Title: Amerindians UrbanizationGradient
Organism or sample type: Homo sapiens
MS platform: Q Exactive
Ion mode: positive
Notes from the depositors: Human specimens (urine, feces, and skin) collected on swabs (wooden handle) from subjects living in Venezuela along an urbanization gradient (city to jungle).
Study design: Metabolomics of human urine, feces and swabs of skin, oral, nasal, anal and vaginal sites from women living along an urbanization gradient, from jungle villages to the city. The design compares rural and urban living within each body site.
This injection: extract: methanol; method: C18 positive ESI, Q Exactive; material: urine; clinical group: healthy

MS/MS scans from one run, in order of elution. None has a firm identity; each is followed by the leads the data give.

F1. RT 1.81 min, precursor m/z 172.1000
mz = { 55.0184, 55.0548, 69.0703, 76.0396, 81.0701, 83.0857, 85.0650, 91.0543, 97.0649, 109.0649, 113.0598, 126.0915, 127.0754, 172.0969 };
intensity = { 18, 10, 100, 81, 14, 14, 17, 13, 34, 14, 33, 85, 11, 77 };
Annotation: Unknown.

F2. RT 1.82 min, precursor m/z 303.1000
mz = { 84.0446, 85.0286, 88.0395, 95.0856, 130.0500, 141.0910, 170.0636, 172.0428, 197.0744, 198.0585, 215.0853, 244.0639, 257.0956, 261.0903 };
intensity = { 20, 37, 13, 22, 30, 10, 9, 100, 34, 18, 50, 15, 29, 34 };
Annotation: C12H19N2O5S+; most likely C12H18N2O5S as [M+H]+. No structure assigned.
Peak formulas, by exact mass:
84.0446 C4H6NO+
85.0286 C4H5O2+
88.0395 C3H6NO2+
95.0856 C7H11+
130.0500 C5H8NO3+
141.0910 C8H13O2+
170.0636 C8H12NOS+
172.0428 C7H10NO2S+
197.0744 C9H13N2OS+
198.0585 C9H12NO2S+
215.0853 C9H15N2O2S+
244.0639 C10H14NO4S+
257.0956 C11H17N2O3S+
261.0903 C10H17N2O4S+

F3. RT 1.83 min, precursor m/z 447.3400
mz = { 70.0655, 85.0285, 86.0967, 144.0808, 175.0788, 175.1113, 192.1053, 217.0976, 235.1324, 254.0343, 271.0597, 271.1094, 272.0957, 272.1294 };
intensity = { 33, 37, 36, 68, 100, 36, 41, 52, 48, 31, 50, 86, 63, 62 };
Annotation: Low-mass fragments fit 144.0808 C10H10N+, 86.0967 C5H12N+, 85.0285 C4H5O2+, 70.0655 C4H8N+.

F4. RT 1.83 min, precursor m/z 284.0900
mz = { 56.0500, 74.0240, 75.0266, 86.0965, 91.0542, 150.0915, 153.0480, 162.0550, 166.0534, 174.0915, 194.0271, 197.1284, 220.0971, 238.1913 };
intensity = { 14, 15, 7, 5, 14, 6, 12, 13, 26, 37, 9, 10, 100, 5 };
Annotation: Low-mass fragments fit 150.0915 C9H12NO+, 91.0542 C7H7+, 86.0965 C5H12N+, 74.0240 C2H4NO2+, 56.0500 C3H6N+.

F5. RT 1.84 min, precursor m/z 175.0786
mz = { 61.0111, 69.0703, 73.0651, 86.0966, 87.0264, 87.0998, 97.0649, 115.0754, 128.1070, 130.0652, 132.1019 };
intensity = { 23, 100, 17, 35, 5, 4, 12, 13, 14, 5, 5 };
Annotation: Low-mass fragments fit 97.0649 C6H9O+, 73.0651 C4H9O+, 69.0703 C5H9+.

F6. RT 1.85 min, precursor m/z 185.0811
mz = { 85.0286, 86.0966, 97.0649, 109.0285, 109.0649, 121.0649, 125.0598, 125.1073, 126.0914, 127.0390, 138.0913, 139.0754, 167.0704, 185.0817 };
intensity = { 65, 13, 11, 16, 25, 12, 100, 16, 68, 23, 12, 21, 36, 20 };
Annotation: Losses from the precursor: H2O to 167.0704, CH2O2 to 139.0754, C2H4O2 to 125.0598, CH2O2 + H2O to 121.0649. Low-mass fragments fit 125.0598 C7H9O2+, 121.0649 C8H9O+, 109.0649 C7H9O+, 109.0285 C6H5O2+, 97.0649 C6H9O+, 85.0286 C4H5O2+.

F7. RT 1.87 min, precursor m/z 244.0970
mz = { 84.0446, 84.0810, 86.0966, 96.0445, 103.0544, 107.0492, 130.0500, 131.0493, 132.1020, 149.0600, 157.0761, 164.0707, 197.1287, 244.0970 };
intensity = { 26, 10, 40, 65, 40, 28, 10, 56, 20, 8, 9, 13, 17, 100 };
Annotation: C14H14NO3+; most likely C14H14NO3 as [M]+. No structure assigned.
Chance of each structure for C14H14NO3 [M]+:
2-(3-hydroxypyridin-1-ium-1-yl)-3-phenylpropanoate, O=C(O)C(Cc1ccccc1)[n+]1cccc(O)c1, p=0.46
something else, p=0.54
Peak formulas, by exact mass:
84.0446 C4H6NO+
96.0445 C5H6NO+
103.0544 C8H7+
107.0492 C7H7O+
130.0500 C5H8NO3+
131.0493 C9H7O+
149.0600 C9H9O2+
164.0707 C9H10NO2+
244.0970 C14H14NO3+ (precursor)

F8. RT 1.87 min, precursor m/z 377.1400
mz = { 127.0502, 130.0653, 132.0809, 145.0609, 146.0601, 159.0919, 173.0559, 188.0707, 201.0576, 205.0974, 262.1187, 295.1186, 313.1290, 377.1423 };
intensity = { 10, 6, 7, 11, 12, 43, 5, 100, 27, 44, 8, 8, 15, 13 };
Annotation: Tentative formulas, best first: C16H21N6O3S+ (94% of fragment height). Low-mass fragments fit 173.0559 C6H9N2O4+, 159.0919 C10H11N2+, 145.0609 C5H9N2O3+, 132.0809 C9H10N+, 130.0653 C9H8N+, 127.0502 C5H7N2O2+.

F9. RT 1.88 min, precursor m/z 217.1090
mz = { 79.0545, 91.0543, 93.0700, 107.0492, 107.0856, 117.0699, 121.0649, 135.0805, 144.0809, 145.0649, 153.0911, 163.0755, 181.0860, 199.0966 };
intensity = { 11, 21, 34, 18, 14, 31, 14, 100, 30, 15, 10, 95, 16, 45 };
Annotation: Low-mass fragments fit 144.0809 C10H10N+, 107.0856 C8H11+, 93.0700 C7H9+, 79.0545 C6H7+.

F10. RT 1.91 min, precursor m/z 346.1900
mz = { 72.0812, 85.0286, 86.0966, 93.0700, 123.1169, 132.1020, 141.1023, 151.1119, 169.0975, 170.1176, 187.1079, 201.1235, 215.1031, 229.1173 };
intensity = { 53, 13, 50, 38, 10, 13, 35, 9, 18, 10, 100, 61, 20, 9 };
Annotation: Low-mass fragments fit 169.0975 C8H13N2O2+, 132.1020 C6H14NO2+, 123.1169 C9H15+, 93.0700 C7H9+, 86.0966 C5H12N+, 85.0286 C4H5O2+, 72.0812 C4H10N+.

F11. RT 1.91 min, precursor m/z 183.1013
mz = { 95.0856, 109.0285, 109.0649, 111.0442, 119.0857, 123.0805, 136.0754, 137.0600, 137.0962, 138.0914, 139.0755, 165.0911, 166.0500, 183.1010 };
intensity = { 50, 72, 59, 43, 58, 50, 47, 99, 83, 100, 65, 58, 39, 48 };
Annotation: Ion formula C10H15O3+; adduct and structure open.
Peak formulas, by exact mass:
95.0856 C7H11+
109.0285 C6H5O2+
109.0649 C7H9O+
111.0442 C6H7O2+
119.0857 C9H11+
123.0805 C8H11O+
137.0600 C8H9O2+
137.0962 C9H13O+
139.0755 C8H11O2+
165.0911 C10H13O2+
183.1010 C10H15O3+ (precursor)

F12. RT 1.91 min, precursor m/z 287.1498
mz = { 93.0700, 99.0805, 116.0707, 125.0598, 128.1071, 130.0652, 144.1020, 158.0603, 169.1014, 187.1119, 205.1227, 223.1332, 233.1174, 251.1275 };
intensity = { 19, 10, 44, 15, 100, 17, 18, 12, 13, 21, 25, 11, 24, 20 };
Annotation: Tentative composition C14H23O6+. This ion alone may not settle the call. Some main peaks are unassigned, so the spectrum may be mixed.

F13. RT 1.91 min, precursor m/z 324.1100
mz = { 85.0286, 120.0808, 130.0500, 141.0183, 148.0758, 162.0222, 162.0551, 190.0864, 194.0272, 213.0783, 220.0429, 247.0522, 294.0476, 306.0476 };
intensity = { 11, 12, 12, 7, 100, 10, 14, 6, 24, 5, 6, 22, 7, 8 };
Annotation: C15H18NO7+; most likely C15H17NO7 as [M+H]+. No structure assigned.
Peak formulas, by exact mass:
85.0286 C4H5O2+
120.0808 C8H10N+
130.0500 C5H8NO3+
141.0183 C6H5O4+
148.0758 C9H10NO+
162.0551 C9H8NO2+
190.0864 C11H12NO2+

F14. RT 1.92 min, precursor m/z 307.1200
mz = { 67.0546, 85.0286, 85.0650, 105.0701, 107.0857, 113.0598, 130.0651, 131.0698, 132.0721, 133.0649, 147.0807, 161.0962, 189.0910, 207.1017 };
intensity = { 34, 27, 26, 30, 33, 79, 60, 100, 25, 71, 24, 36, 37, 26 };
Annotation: Tentative formulas, best first: C14H16FN4O3+ (92% of fragment height). Low-mass fragments fit 130.0651 C9H8N+, 113.0598 C6H9O2+, 107.0857 C8H11+, 105.0701 C8H9+, 85.0650 C5H9O+, 85.0286 C4H5O2+, 67.0546 C5H7+.

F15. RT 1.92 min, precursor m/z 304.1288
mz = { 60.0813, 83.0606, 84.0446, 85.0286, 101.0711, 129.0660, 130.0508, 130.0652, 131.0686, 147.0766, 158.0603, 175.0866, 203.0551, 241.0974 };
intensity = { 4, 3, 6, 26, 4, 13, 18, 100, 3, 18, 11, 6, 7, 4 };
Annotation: Likely indol-3-ylacetylglutamine, NC(=O)CCC(NC(=O)Cc1c[nH]c2ccccc12)C(=O)O (C15H17N3O4, [M+H]+).
Chance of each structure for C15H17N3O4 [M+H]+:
indol-3-ylacetylglutamine, NC(=O)CCC(NC(=O)Cc1c[nH]c2ccccc12)C(=O)O, p=0.71
something else, p=0.29
Peak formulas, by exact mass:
84.0446 C4H6NO+
85.0286 C4H5O2+
129.0660 C5H9N2O2+
130.0508 C5H8NO3+ from *C(CCC(N)=O)C(=O)O
130.0652 C9H8N+ indolylmethyl (quinolinium)
147.0766 C5H11N2O3+ from *NC(CCC(N)=O)C(=O)O
158.0603 C10H8NO+ from *C(=O)Cc1c[nH]c2ccccc12
175.0866 C10H11N2O+ from *NC(=O)Cc1c[nH]c2ccccc12
241.0974 C14H13N2O2+

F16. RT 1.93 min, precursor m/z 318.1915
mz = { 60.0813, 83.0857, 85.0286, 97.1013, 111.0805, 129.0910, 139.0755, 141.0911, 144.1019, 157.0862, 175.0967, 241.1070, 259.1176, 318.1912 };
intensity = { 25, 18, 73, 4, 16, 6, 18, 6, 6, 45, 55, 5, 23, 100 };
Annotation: A weak lead: CAR 8:1;O2, C15H27NO6, [M+H]+.
Peak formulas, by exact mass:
60.0813 C3H10N+
83.0857 C6H11+
85.0286 C4H5O2+
97.1013 C7H13+
111.0805 C7H11O+
129.0910 C7H13O2+
139.0755 C8H11O2+
141.0911 C8H13O2+
144.1019 C7H14NO2+
157.0862 C8H13O3+
175.0967 C8H15O4+
241.1070 C12H17O5+
259.1176 C12H19O6+
318.1912 C15H28NO6+ (precursor)

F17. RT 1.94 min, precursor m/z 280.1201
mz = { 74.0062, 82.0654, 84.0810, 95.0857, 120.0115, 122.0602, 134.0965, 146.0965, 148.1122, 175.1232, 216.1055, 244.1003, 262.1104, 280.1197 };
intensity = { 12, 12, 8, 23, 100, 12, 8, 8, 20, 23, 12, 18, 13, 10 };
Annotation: C11H22NO5S+; most likely C11H21NO5S as [M+H]+. No structure assigned.
Chance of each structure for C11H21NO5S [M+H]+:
CCCCCC(O)C(SCC(N)C(=O)O)C(=O)O (in silico), p=0.15
something else, p=0.85
Peak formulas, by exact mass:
74.0062 C2H4NS+
82.0654 C5H8N+
84.0810 C5H10N+
95.0857 C7H11+
120.0115 C3H6NO2S+
122.0602 C7H8NO+
134.0965 C9H12N+
146.0965 C10H12N+
148.1122 C10H14N+
216.1055 C10H18NO2S+
244.1003 C11H18NO3S+
262.1104 C11H20NO4S+
280.1197 C11H22NO5S+ (precursor)

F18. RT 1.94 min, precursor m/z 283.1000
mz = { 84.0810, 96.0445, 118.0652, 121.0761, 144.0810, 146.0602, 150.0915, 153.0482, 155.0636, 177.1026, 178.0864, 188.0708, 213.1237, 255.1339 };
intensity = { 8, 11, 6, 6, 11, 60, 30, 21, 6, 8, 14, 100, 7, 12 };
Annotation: Reads as calcium adduct ion (CaC8H23N2O4S+).

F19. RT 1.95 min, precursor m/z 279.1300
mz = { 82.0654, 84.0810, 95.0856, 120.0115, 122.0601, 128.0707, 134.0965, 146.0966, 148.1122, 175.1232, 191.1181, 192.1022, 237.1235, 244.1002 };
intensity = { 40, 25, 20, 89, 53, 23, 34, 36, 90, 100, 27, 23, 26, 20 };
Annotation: Low-mass fragments fit 148.1122 C10H14N+, 134.0965 C9H12N+, 122.0601 C7H8NO+, 95.0856 C7H11+, 84.0810 C5H10N+, 82.0654 C5H8N+.

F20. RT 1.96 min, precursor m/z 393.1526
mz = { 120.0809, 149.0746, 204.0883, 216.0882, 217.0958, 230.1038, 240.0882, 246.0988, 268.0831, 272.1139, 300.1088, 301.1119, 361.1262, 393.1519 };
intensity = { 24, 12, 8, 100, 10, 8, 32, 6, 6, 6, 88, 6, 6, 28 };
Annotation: [M+H]+ of C16H20N6O6; best candidate, uncertain: COC(=O)NC(C(=O)OC)C(O)Cc1c(C)nc2n(C)c3nc[nH]c3c(=O)n12.
Chance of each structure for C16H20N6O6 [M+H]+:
COC(=O)NC(C(=O)OC)C(O)Cc1c(C)nc2n(C)c3nc[nH]c3c(=O)n12, p=0.65
COC(=O)NC(CC(O)c1c(C)nc2n(C)c3nc[nH]c3c(=O)n12)C(=O)OC (in silico), p=0.03
something else, p=0.32
Peak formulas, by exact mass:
120.0809 C8H10N+
204.0883 C9H10N5O+
216.0882 C10H10N5O+
230.1038 C11H12N5O+
300.1088 C14H14N5O3+
361.1262 C15H17N6O5+
393.1519 C16H21N6O6+ (precursor)

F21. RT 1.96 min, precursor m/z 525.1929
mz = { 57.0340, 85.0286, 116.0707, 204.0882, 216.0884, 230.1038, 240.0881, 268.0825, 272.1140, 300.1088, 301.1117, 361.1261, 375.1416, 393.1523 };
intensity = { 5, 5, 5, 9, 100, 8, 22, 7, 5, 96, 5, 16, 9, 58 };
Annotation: [M+H]+ of C21H28N6O10; best candidate, uncertain: COC(=O)NC(C(=O)OC)C(O)Cc1c(C)nc2n(C)c3c(ncn3C3OC(CO)C(O)C3O)c(=O)n12. Likely class: Purine nucleosides.
Chance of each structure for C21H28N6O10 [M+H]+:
COC(=O)NC(C(=O)OC)C(O)Cc1c(C)nc2n(C)c3c(ncn3C3OC(CO)C(O)C3O)c(=O)n12, p=0.59
something else, p=0.41
Peak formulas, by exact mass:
57.0340 C3H5O+
85.0286 C4H5O2+
116.0707 C5H10NO2+
204.0882 C9H10N5O+
216.0884 C10H10N5O+
393.1523 C16H21N6O6+

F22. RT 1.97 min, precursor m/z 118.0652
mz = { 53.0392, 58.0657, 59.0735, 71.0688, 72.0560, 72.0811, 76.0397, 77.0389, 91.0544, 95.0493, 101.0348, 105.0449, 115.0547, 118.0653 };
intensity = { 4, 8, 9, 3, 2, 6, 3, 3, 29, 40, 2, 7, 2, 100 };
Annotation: Ion formula C8H8N+; adduct and structure open.

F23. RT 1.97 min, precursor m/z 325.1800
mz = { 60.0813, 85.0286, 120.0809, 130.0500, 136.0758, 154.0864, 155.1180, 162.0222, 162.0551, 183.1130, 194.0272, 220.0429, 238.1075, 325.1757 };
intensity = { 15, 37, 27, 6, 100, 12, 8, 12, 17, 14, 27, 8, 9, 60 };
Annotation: Low-mass fragments fit 136.0758 C8H10NO+, 120.0809 C8H10N+, 85.0286 C4H5O2+, 60.0813 C3H10N+.

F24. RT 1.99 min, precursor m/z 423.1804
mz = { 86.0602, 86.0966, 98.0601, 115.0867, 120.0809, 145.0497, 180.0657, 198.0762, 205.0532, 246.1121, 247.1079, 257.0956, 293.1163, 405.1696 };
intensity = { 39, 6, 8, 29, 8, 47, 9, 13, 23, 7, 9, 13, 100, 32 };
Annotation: [M+H]+ of C17H30N2O8S; best candidate, uncertain: CC(C)(CO)C(O)C(=O)NCCC(=O)NCCSC(=O)CC(O)CCC(=O)O.
Chance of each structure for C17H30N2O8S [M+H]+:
CC(C)(CO)C(O)C(=O)NCCC(=O)NCCSC(=O)CC(O)CCC(=O)O, p=0.65
something else, p=0.35
Peak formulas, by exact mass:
86.0602 C4H8NO+
86.0966 C5H12N+
98.0601 C5H8NO+
115.0867 C5H11N2O+
120.0809 C8H10N+
145.0497 C6H9O4+
180.0657 C9H10NO3+
198.0762 C9H12NO4+
205.0532 C8H13O4S+
246.1121 C14H16NO3+
257.0956 C11H17N2O3S+
293.1163 C11H21N2O5S+
405.1696 C17H29N2O7S+

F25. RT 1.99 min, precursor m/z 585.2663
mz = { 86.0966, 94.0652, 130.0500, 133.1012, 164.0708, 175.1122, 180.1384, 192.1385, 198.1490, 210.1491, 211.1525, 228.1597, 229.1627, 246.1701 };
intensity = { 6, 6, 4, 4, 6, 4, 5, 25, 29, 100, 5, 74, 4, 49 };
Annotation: Tentative formulas, best first: C27H41N2O12+ (94% of fragment height). Low-mass fragments fit 94.0652 C6H8N+, 86.0966 C5H12N+.

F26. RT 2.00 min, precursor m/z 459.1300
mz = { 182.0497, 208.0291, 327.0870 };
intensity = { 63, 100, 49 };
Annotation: Likely CSc1nc(NC(=O)NC(C(=O)O)C(C)O)c2ncn(C3OC(CO)C(O)C3O)c2n1 (C16H22N6O8S, [M+H]+).
Chance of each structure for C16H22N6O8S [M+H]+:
CSc1nc(NC(=O)NC(C(=O)O)C(C)O)c2ncn(C3OC(CO)C(O)C3O)c2n1, p=0.74
something else, p=0.26
Peak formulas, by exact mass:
182.0497 C6H8N5S+
208.0291 C7H6N5OS+
327.0870 C11H15N6O4S+ from *n1cnc2c(NC(=O)NC(C(=O)O)C(C)O)nc(SC)nc21

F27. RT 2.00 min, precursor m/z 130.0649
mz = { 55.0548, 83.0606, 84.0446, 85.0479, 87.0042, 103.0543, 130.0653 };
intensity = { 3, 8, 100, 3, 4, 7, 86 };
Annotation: Tentative composition C9H8N+. This ion alone may not settle the call.

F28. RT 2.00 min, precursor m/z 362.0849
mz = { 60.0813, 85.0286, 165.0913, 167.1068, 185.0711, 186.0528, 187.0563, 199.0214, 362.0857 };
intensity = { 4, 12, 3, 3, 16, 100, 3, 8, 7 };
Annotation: C15H17NNaO8+; most likely C15H17NO8 as [M+Na]+. No structure assigned.
Peak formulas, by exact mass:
85.0286 C4H5O2+
186.0528 C9H9NNaO2+
199.0214 C6H8NaO6+
362.0857 C15H17NNaO8+ (precursor)

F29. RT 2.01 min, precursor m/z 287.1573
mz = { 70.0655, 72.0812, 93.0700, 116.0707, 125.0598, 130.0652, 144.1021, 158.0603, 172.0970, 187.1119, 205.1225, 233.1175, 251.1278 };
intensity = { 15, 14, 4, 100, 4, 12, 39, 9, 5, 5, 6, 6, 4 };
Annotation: Low-mass fragments fit 144.1021 C7H14NO2+, 130.0652 C9H8N+, 116.0707 C5H10NO2+, 72.0812 C4H10N+, 70.0655 C4H8N+.
